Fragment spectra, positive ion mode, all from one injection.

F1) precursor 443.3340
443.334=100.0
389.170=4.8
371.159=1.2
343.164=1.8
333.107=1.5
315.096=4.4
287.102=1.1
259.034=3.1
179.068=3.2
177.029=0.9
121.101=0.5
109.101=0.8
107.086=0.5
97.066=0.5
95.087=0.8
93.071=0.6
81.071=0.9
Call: Ion formula C23H48NaO6+; adduct and structure open. This ion alone may not settle the call. Elutes at 333 s.

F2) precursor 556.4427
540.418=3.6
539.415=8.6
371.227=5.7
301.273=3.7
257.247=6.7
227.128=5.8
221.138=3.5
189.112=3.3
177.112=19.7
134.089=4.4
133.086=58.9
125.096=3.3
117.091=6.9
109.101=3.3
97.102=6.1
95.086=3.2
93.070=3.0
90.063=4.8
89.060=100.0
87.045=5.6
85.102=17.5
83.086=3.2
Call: [M+NH4]+ of C28H58O9; a weak lead is Octaethylene glycol monododecyl ether, CCCCCCCCCCCCOCCOCCOCCOCCOCCOCCOCCOCCO or something close to it. Class: Organooxygen compounds. Elutes at 332 s.
Assigned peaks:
- 85.102 C6H13+
- 87.045 C4H7O2+
- 89.060 C4H9O2+
- 97.102 C7H13+
- 117.091 C6H13O2+
- 133.086 C6H13O3+
- 177.112 C8H17O4+
- 227.128 C12H19O4+
- 257.247 C16H33O2+
- 371.227 C16H35O9+
- 539.415 C28H59O9+
Candidates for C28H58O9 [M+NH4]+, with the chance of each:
- Octaethylene glycol monododecyl ether, CCCCCCCCCCCCOCCOCCOCCOCCOCCOCCOCCOCCO, p=0.57
- other, p=0.43

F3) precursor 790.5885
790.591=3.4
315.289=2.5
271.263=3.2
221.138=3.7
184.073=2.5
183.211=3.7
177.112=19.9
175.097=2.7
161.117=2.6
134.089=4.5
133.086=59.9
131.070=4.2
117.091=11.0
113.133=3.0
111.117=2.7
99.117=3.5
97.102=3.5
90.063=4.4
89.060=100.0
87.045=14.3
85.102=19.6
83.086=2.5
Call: Ion C39H84NO14+, likely [M+NH4]+ of C39H80O14; structure open. Elutes at 333 s.
Assigned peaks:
- 85.102 C6H13+
- 87.045 C4H7O2+
- 89.060 C4H9O2+
- 117.091 C6H13O2+
- 131.070 C6H11O3+
- 133.086 C6H13O3+
- 177.112 C8H17O4+
- 790.591 precursor
Candidates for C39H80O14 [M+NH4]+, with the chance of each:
- CCCCCCCCCCCCCOCCOCCOCCOCCOCCOCCOCCOCCOCCOCCOCCOCCOCCO, p=0.45
- CC(C)CCCCCCCCCCOCCOCCOCCOCCOCCOCCOCCOCCOCCOCCOCCOCCOCCO, p=0.05
- other, p=0.50

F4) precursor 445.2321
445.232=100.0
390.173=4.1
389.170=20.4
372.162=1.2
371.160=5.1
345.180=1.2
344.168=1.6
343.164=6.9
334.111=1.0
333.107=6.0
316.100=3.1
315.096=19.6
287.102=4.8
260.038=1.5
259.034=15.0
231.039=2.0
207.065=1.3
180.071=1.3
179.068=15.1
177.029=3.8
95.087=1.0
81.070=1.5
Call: Tentatively dibutyl 2-dibutoxyphosphorylbutanedioate, CCCCOC(=O)CC(C(=O)OCCCC)P(=O)(OCCCC)OCCCC (C20H39O7P, [M+Na]+). Class: Organic phosphonic acids and derivatives. Elutes at 332 s.
Assigned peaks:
- 81.070 C6H9+
- 177.029 C4H11NaO4P+
- 179.068 C8H12NaO3+
- 207.065 C11H11O4+
- 231.039 C7H13NaO5P+
- 259.034 C8H13NaO6P+
- 287.102 C11H21NaO5P+
- 315.096 C12H21NaO6P+
- 333.107 C12H23NaO7P+
- 343.164 C15H29NaO5P+
- 345.180 C15H31NaO5P+
- 371.160 C16H29NaO6P+
- 389.170 C16H31NaO7P+
- 445.232 precursor
Candidates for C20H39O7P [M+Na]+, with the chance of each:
- dibutyl 2-dibutoxyphosphorylbutanedioate, CCCCOC(=O)CC(C(=O)OCCCC)P(=O)(OCCCC)OCCCC, p=0.53
- CC(C)COC(=O)CC(C(=O)OCC(C)C)P(=O)(OCC(C)C)OCC(C)C (in silico), p=0.06
- other, p=0.41

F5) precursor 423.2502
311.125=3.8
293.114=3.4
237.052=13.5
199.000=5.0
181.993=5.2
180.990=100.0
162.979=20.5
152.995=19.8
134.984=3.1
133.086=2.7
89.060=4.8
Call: Likely dibutyl 2-dibutoxyphosphorylbutanedioate, CCCCOC(=O)CC(C(=O)OCCCC)P(=O)(OCCCC)OCCCC (C20H39O7P, [M+H]+). Elutes at 332 s.
Assigned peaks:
- 89.060 C4H9O2+
- 152.995 C3H6O5P+
- 162.979 C4H4O5P+
- 180.990 C4H6O6P+
- 199.000 C4H8O7P+
- 237.052 C8H14O6P+
Candidates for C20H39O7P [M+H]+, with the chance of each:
- dibutyl 2-dibutoxyphosphorylbutanedioate, CCCCOC(=O)CC(C(=O)OCCCC)P(=O)(OCCCC)OCCCC, p=0.75
- other, p=0.25

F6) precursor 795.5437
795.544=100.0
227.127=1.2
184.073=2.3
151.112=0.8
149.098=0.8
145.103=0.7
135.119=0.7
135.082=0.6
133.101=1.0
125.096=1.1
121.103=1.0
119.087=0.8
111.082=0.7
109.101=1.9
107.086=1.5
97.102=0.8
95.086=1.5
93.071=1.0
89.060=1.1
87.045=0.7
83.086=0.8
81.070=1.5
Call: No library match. No confident formula. Small ions: 151.112 C10H15O+, 133.101 C10H13+, 109.101 C8H13+, 107.086 C8H11+, 97.102 C7H13+, 95.086 C7H11+, 89.060 C4H9O2+, 81.070 C6H9+. Commonly read as 89.060 (polyethylene glycol unit), though other structures fit. Elutes at 332 s.

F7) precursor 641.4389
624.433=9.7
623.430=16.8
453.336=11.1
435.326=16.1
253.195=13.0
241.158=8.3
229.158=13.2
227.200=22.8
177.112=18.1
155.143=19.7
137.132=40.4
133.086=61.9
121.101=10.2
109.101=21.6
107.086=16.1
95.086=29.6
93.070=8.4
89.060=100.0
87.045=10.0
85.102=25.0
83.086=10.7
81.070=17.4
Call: Ion formula C39H61O7+; adduct and structure open. This scan alone may not settle the call. Elutes at 332 s.
Assigned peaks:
- 81.070 C6H9+
- 83.086 C6H11+
- 85.102 C6H13+
- 87.045 C4H7O2+
- 93.070 C7H9+
- 95.086 C7H11+
- 107.086 C8H11+
- 109.101 C8H13+
- 121.101 C9H13+
- 137.132 C10H17+
- 155.143 C10H19O+
- 227.200 C14H27O2+
- 229.158 C16H21O+
- 241.158 C17H21O+
- 253.195 C19H25+
- 435.326 C30H43O2+
- 453.336 C30H45O3+
- 623.430 C39H59O6+

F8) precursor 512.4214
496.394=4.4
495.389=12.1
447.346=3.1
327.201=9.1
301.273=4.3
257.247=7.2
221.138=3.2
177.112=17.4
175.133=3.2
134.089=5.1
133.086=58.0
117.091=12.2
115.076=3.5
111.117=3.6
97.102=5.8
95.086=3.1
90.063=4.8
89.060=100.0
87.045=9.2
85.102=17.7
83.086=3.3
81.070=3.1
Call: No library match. No confident formula. Small ions: 133.086 C6H13O3+, 117.091 C6H13O2+, 97.102 C7H13+, 89.060 C4H9O2+, 87.045 C4H7O2+, 85.102 C6H13+. Commonly read as 133.086 (polyethylene glycol unit), 89.060 (polyethylene glycol unit), though other structures fit. Elutes at 333 s.

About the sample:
Listed for the study as a whole: Homo sapiens, environmental samples
Mass spectrometer: Orbitrap (Q-Exactive)
Preparation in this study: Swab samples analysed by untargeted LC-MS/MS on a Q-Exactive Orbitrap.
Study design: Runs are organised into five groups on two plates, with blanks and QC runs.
Material: swab
Accession: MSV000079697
